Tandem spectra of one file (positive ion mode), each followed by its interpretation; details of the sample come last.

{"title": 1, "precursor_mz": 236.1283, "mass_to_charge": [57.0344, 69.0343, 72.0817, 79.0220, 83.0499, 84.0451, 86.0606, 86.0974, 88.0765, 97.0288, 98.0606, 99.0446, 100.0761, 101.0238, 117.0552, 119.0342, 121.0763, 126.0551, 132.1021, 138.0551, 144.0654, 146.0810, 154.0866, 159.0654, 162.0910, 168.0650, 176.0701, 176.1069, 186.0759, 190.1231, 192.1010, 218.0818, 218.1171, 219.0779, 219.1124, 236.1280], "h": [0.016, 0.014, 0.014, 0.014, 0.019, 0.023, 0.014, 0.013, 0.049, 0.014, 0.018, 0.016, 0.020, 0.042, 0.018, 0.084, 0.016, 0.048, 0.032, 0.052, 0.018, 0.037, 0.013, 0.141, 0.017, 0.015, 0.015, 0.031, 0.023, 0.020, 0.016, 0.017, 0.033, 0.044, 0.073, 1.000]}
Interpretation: Assigned ions: 138.0551 C7H8NO2+, 126.0551 C6H8NO2+, 101.0238 C4H5O3+, 88.0765 C4H10NO+. Ion formula probably C13H18NO3+. Eluted at 129 s.

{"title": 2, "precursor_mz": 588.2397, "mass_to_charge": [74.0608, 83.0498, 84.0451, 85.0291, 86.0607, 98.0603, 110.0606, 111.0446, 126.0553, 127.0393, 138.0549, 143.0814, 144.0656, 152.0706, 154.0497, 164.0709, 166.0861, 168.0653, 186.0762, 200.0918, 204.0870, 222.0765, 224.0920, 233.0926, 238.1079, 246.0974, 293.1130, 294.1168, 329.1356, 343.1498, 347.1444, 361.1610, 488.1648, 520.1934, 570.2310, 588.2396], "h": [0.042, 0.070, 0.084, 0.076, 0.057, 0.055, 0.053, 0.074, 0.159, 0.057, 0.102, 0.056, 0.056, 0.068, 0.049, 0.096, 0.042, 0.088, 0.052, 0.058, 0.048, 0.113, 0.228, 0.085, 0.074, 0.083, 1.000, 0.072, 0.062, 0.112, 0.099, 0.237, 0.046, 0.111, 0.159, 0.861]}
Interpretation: Tentative formulas, best first: C25H38N3O13+ (96% of fragment height). Precursor loses H2O to 570.2310. Small ions: 126.0553 C6H8NO2+, 111.0446 C6H7O2+, 85.0291 C4H5O2+, 84.0451 C4H6NO+, 83.0498 C5H7O+. Eluted at 146 s.

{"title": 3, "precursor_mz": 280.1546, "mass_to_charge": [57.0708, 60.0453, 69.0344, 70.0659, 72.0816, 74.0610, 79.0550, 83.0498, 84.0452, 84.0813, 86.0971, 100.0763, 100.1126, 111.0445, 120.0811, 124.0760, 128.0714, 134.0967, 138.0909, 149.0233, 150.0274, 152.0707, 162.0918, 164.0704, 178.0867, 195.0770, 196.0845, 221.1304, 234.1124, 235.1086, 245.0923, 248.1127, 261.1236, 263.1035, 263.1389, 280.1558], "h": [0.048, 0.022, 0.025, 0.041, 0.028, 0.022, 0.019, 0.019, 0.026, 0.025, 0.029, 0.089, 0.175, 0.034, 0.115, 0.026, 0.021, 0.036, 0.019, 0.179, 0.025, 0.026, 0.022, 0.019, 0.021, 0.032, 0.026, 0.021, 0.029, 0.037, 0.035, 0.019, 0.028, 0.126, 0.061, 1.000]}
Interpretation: Fragments: 149.0233 C8H5O3+, 100.1126 C6H14N+. Ion formula probably C15H22NO4+. Eluted at 132 s.

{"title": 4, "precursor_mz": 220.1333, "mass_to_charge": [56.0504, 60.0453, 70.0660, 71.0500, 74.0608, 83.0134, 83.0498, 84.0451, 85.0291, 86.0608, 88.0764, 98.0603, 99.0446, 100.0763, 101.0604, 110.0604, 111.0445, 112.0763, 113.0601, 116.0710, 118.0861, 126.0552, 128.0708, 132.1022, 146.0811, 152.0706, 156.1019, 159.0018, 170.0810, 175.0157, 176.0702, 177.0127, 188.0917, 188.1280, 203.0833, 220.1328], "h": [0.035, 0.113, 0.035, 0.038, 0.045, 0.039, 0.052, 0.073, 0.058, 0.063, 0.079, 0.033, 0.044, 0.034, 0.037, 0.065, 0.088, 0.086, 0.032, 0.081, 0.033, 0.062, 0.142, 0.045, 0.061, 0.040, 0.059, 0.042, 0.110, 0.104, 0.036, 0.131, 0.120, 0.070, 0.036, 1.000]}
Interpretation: Assigned ions: 128.0708 C6H10NO2+, 60.0453 C2H6NO+. Likely formula C13H17NO2 ([M+H]+, ion C13H18NO2+). Eluted at 132 s.

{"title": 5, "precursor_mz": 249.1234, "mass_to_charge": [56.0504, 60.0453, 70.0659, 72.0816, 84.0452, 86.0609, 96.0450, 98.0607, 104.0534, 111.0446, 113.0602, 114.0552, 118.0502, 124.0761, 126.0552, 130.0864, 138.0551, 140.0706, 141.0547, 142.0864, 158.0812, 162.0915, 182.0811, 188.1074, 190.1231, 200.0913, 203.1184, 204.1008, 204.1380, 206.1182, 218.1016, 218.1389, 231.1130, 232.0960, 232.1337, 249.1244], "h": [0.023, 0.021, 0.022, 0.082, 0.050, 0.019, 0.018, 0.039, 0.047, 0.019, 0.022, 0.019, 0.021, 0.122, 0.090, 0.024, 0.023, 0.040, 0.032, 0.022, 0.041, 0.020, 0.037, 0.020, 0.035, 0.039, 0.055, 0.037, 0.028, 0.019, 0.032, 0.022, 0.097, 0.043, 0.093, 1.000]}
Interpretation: Fragments: 231.1130 C13H15N2O2+, 203.1184 C12H15N2O+, 126.0552 C6H8NO2+, 124.0761 C7H10NO+, 84.0452 C4H6NO+, 72.0816 C4H10N+. Ion formula probably C13H17N2O3+. Eluted at 149 s.

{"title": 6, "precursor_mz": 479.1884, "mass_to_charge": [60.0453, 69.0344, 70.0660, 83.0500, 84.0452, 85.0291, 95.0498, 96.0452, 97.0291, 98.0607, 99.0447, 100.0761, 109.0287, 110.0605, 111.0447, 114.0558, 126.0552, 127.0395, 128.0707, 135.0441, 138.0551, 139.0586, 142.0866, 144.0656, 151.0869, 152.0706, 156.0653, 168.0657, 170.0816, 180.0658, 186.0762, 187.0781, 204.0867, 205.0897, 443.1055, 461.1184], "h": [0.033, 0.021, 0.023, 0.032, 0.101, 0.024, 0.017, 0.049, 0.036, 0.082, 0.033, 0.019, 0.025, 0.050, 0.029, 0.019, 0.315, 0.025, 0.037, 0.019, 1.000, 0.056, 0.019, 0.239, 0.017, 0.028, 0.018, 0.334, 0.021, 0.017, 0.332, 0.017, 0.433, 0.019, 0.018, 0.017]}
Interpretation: Peaks explained: 204.0867 C8H14NO5+, 138.0551 C7H8NO2+. [M+H-H2O]+ of C19H32N2O13; probably (NAG)(NAM)-None, CC(=O)NC1C(OC2C(CO)OC(O)C(NC(C)=O)C2OC(C)C(=O)O)OC(CO)C(O)C1O or a near isomer. Likely class: Organooxygen compounds. Eluted at 147 s.
Chance of each structure: (NAG)(NAM)-None, CC(=O)NC1C(OC2C(CO)OC(O)C(NC(C)=O)C2OC(C)C(=O)O)OC(CO)C(O)C1O as [M+H-H2O]+, p=47%; (NAG)(anNAM)-None, CC(=O)NC1C(OC2C3COC(O3)C(NC(C)=O)C2OC(C)C(=O)O)OC(CO)C(O)C1O as [M+H]+, p=7%; beta-MurNAc-(1->4)-GlcpNAc, CC(=O)NC1C(O)OC(CO)C(OC2OC(CO)C(O)C(OC(C)C(=O)O)C2NC(C)=O)C1O as [M+H-H2O]+, p=7%; CC(=O)NC1C(OC(=O)C(C)OC2C(O)C(CO)OC(O)C2NC(C)=O)OC(CO)C(O)C1O as [M+H-H2O]+, p=3%; other, p=36%

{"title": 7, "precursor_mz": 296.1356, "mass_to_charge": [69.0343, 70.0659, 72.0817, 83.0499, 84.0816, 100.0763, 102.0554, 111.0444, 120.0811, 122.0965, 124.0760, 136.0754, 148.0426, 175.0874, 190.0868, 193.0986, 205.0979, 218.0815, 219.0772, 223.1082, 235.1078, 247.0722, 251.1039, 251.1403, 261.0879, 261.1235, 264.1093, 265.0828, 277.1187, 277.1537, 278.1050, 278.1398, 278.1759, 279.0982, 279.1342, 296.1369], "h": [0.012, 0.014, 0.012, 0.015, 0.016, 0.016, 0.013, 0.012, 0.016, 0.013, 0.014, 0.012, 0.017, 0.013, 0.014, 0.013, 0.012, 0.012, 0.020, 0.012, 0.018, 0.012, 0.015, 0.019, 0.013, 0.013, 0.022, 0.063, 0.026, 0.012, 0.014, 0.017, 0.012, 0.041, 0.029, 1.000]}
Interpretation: Precursor loses CH4O to 264.1093. Small ions: 124.0760 C7H10NO+, 120.0811 C8H10N+, 100.0763 C5H10NO+, 84.0816 C5H10N+, 83.0499 C5H7O+. Commonly read as 120.0811 (phenylalanine immonium), 84.0816 (lysine or pipecolate immonium), though other structures fit. Eluted at 141 s.

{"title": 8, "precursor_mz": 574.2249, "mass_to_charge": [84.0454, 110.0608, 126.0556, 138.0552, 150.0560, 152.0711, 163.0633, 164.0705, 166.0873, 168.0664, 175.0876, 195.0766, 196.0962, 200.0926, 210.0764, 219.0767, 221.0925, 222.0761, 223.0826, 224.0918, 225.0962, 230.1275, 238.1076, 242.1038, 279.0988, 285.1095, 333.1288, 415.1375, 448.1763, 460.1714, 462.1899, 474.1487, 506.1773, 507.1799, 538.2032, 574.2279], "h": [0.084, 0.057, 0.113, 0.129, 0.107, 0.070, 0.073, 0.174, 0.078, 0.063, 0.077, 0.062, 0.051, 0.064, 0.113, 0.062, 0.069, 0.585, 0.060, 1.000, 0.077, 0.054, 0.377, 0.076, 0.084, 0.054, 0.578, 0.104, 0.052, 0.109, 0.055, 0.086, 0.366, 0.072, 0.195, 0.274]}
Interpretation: Small ions: 168.0664 C8H10NO3+, 166.0873 C9H12NO2+, 152.0711 C8H10NO2+, 138.0552 C7H8NO2+, 126.0556 C6H8NO2+. Eluted at 140 s.

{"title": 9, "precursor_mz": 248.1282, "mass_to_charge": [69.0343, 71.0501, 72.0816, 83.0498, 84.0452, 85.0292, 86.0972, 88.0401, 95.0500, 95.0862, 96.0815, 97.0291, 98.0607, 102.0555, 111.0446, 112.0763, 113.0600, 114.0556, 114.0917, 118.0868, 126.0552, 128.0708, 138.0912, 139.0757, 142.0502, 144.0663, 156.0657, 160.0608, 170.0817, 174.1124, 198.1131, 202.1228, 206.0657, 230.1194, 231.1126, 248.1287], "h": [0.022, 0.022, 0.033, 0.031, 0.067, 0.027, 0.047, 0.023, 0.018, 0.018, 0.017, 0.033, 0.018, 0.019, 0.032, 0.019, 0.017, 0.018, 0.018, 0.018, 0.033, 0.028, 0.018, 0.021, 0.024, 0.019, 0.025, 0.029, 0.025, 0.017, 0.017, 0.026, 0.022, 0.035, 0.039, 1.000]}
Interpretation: Fragment formulas: 126.0552 C6H8NO2+, 86.0972 C5H12N+, 84.0452 C4H6NO+. Likely formula C14H17NO3 ([M+H]+, ion C14H18NO3+). Eluted at 135 s.

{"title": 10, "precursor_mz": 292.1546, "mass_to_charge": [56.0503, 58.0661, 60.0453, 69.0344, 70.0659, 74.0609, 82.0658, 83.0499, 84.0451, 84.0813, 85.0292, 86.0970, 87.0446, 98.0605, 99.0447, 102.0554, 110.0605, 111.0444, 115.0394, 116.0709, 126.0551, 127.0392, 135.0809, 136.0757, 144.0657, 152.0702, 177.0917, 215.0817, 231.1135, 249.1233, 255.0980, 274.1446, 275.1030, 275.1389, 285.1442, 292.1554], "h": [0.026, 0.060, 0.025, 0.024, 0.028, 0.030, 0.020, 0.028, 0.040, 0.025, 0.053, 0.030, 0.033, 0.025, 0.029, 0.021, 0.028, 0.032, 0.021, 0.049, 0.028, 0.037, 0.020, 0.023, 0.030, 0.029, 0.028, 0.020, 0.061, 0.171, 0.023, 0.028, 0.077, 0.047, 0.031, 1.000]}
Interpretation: Likely formula C16H21NO4 ([M+H]+, ion C16H22NO4+). A better scan would help confirm this. Eluted at 144 s.

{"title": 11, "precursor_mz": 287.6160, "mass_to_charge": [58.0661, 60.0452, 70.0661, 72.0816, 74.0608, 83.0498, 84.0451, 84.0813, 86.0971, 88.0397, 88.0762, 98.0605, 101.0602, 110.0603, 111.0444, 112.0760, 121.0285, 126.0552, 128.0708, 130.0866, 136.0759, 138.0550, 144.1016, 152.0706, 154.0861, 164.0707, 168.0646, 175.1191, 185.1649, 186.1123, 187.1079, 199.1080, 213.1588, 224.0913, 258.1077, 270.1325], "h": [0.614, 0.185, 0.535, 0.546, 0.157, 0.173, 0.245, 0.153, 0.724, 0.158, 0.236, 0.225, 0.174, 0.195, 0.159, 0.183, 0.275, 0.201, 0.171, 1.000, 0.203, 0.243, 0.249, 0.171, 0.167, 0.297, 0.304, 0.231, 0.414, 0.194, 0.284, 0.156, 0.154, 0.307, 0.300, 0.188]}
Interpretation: Small ions: 86.0971 C5H12N+, 84.0451 C4H6NO+, 83.0498 C5H7O+, 72.0816 C4H10N+, 60.0452 C2H6NO+. Commonly read as 86.0971 (leucine or isoleucine immonium), 84.0451 (glutamate or glutamine fragment), though other structures fit. Eluted at 139 s.

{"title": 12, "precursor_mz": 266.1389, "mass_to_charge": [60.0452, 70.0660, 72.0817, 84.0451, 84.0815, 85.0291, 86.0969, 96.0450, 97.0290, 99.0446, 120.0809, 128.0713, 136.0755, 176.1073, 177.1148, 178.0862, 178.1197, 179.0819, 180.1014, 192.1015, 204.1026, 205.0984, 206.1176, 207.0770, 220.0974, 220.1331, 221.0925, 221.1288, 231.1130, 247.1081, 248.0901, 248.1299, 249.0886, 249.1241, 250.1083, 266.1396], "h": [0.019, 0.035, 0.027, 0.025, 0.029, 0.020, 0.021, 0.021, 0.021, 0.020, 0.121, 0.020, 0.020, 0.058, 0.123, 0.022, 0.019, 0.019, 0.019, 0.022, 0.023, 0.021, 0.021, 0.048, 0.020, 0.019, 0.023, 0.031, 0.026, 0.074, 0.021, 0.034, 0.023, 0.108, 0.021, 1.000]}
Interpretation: Peaks explained: 248.1299 C14H18NO3+, 176.1073 C11H14NO+, 120.0809 C8H10N+, 70.0660 C4H8N+. Ion formula probably C14H20NO4+. Eluted at 129 s.

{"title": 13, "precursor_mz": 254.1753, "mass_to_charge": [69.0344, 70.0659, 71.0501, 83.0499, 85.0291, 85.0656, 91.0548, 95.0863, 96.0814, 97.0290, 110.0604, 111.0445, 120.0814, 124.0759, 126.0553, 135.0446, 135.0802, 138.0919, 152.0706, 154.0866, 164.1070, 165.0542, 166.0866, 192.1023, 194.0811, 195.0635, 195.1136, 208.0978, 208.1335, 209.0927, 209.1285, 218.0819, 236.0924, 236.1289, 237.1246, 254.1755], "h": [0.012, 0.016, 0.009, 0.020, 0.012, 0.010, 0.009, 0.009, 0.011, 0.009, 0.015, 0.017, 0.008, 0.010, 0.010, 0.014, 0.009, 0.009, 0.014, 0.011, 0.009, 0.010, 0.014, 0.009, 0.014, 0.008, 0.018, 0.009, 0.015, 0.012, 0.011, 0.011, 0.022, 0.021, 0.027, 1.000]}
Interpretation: Main product ions: 111.0445 C6H7O2+, 110.0604 C6H8NO+, 83.0499 C5H7O+, 70.0659 C4H8N+. Ion formula probably C14H24NO3+. Eluted at 128 s.

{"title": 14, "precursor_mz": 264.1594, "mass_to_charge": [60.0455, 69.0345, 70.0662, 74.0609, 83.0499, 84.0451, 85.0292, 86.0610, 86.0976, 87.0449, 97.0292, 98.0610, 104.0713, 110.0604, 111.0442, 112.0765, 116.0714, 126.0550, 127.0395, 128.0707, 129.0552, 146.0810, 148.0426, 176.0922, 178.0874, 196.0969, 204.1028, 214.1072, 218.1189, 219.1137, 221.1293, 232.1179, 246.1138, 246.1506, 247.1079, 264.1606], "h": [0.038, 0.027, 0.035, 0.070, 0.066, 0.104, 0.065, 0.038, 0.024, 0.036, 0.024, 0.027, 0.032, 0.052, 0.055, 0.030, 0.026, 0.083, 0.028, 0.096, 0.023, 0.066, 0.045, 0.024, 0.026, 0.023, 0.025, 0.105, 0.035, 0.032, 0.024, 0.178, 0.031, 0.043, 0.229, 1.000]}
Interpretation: Main product ions: 128.0707 C6H10NO2+, 126.0550 C6H8NO2+, 84.0451 C4H6NO+. The ion is C15H22NO3+. Eluted at 131 s.

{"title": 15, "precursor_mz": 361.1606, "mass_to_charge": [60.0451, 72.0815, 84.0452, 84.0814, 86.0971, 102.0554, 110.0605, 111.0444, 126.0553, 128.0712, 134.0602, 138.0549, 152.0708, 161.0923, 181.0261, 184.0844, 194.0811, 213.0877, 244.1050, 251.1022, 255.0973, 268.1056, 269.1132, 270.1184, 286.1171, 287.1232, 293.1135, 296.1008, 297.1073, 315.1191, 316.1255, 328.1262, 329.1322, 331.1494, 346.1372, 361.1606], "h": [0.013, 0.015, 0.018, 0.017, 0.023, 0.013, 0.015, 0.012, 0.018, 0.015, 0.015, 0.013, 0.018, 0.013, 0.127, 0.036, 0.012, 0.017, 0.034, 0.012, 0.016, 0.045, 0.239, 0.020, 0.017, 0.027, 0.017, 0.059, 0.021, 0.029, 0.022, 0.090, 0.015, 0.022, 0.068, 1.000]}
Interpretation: Main product ions: 315.1191 C13H19N2O7+, 269.1132 C12H17N2O5+, 86.0971 C5H12N+. Likely formula C15H24N2O8 ([M+H]+, ion C15H25N2O8+). Eluted at 133 s.

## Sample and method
Source given for the study: environmental samples
Material: algae extract 15% in marine DOM
Method: laboratory 12
Extract: PPL solid-phase extraction
Title: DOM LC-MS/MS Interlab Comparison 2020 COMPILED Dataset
